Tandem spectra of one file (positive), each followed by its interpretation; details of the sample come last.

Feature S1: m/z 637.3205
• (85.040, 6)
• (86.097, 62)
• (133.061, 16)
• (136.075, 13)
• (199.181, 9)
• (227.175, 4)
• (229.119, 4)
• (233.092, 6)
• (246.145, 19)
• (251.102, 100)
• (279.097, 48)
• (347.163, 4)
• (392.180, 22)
Low-mass fragments fit 86.097 C5H12N+, 85.040 C3H5N2O+. No confident formula. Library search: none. RT 183 s.

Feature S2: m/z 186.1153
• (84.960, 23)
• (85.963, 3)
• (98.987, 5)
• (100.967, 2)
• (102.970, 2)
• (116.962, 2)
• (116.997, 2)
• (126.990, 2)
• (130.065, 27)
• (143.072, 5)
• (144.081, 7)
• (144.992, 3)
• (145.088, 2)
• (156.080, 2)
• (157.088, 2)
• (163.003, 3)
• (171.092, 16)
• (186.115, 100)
Low-mass fragments fit 171.092 C11H11N2+, 156.080 C11H10N+, 144.081 C10H10N+, 130.065 C9H8N+. No confident formula. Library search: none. RT 184 s.

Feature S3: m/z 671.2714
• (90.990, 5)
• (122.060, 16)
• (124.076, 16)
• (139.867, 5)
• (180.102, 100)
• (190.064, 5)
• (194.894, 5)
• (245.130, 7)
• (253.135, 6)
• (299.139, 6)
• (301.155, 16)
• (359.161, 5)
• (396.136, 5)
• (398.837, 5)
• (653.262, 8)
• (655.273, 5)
Ranked ion formulas (unconfirmed): C33H40FN4O10+ (score 0.56, explains 82%); C39H40N2NaO7+ (score 0.41, explains 78%). Top candidate: [M+H]+ of C33H39FN4O10. Assuming C33H40FN4O10+: fragments: 653.262 C33H38FN4O9+, 396.136 C21H19FN3O4+, 301.155 C17H21N2O3+, 245.130 C11H18FN2O3+, 190.064 C14H8N+, 180.102 C10H14NO2+, 124.076 C7H10NO+, 122.060 C7H8NO+. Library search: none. RT 189 s.

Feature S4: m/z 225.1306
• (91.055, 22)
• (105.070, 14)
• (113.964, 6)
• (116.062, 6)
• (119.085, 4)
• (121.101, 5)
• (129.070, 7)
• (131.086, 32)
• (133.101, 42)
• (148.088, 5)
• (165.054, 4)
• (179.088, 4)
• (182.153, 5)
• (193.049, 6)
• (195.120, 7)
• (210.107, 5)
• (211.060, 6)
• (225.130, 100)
Ion C13H21OS+, likely [M+H]+ of C13H20OS; structure open. RT 189 s.
Peaks:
  225.130 = precursor
  210.107 = C12H18OS+•
  195.120 = C12H19S+
  179.088 = C11H15S+
  148.088 = C10H12O+•
  133.101 = C10H13+
  131.086 = C10H11+
  129.070 = C10H9+
  121.101 = C9H13+
  119.085 = C9H11+
  116.062 = C9H8+•
  105.070 = C8H9+
  91.055 = C7H7+
Structure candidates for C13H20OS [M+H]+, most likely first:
  1-(3,4-dimethylphenyl)-2-propylsulfanylethanol, CCCSCC(O)c1ccc(C)c(C)c1, p=0.05
  1-(2,3-dimethylphenyl)-2-propylsulfanylethanol, CCCSCC(O)c1cccc(C)c1C, p=0.03
  CC12CCC(O)CC1(S)CC=C1CCC12, p=0.03
  none of these, p=0.89

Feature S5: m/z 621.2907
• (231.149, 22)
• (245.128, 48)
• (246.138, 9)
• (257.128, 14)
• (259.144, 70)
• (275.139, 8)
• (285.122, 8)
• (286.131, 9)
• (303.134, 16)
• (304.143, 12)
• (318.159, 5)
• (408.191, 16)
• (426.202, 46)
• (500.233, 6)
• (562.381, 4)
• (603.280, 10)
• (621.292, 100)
Ion formula probably C33H41N4O8+. RT 190 s.
Peaks:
  621.292 = precursor
  603.280 = C33H39N4O7+
  426.202 = C23H28N3O5+
  408.191 = C23H26N3O4+
  304.143 = C16H20N2O4+•
  303.134 = C16H19N2O4+
  286.131 = C16H18N2O3+•
  285.122 = C13H19NO6+•
  275.139 = C15H19N2O3+
  259.144 = C15H19N2O2+
  257.128 = C15H17N2O2+
  245.128 = C14H17N2O2+
  231.149 = C14H19N2O+

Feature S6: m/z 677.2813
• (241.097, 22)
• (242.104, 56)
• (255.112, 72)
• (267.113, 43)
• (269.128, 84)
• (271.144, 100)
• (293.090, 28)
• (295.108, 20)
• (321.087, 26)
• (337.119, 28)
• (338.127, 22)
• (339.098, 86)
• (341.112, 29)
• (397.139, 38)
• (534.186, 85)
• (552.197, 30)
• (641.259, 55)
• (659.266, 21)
Ion formula probably C35H41N4O10+. This ion alone may not settle the call. RT 200 s.
Peaks:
  641.259 = C35H37N4O8+
  552.197 = C28H30N3O9+
  534.186 = C28H28N3O8+
  397.139 = C21H21N2O6+
  341.112 = C18H17N2O5+
  339.098 = C18H15N2O5+
  338.127 = C19H18N2O4+•
  337.119 = C19H17N2O4+
  321.087 = C18H13N2O4+
  295.108 = C17H15N2O3+
  293.090 = C14H15NO6+•
  271.144 = C16H19N2O2+
  269.128 = C16H17N2O2+
  267.113 = C16H15N2O2+
  255.112 = C15H15N2O2+
  242.104 = C14H14N2O2+•
  241.097 = C14H13N2O2+

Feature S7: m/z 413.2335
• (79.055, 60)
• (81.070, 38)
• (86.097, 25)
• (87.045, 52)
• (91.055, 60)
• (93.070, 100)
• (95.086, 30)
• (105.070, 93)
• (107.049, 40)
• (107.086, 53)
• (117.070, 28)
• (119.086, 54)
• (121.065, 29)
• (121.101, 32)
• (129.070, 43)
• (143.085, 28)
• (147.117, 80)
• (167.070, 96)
Low-mass fragments fit 147.117 C11H15+, 143.085 C11H11+, 129.070 C10H9+, 121.101 C9H13+, 121.065 C8H9O+, 119.086 C9H11+, 117.070 C9H9+, 107.086 C8H11+, 107.049 C7H7O+, 105.070 C8H9+, 95.086 C7H11+, 93.070 C7H9+, 91.055 C7H7+, 87.045 C4H7O2+, 86.097 C5H12N+, 81.070 C6H9+, 79.055 C6H7+. No confident formula. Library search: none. RT 203 s.

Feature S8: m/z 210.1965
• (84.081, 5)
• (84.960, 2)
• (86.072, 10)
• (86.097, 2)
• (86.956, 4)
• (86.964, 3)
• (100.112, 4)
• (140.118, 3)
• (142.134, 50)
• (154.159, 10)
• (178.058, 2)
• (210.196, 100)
Ion formula probably C12H24N3+. RT 218 s.
Peaks:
  210.196 = precursor
  154.159 = C10H20N+
  142.134 = C7H16N3+
  140.118 = C7H14N3+
  100.112 = C6H14N+
  86.072 = C3H8N3+
  84.081 = C5H10N+

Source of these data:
Organism: Stachytarpheta cayennensis
Acquired on: Q Exactive
Run details: latitude and longitude as deposited: 21.64 N, 158.07 W; method: C18 reverse phase, positive mode, Q Exactive; material: plant; extract: methanol-water (4:1)
Dataset: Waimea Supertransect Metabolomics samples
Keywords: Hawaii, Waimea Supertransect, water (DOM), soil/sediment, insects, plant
